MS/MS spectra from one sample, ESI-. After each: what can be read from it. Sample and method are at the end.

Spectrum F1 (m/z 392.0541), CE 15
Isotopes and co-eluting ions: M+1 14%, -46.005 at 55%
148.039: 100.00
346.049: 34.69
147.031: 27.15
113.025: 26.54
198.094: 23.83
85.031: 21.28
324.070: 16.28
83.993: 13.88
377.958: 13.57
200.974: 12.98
Mass differences fit CH2O2 to 346.049. tR 1.4 min.

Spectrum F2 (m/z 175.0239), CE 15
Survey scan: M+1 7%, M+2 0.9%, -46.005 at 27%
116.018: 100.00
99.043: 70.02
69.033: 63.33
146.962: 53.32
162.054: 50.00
Ion formula probably C6H7O6-. Some main peaks are unassigned, so the spectrum may be mixed. tR 1.4 min.

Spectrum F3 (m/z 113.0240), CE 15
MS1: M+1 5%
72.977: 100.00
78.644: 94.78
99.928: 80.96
Ion formula probably C5H5O3-. May be an in-source fragment. Some main peaks are unassigned, so the spectrum may be mixed. tR 1.4 min.

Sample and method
MS platform: Waters SYNAPT G2-S
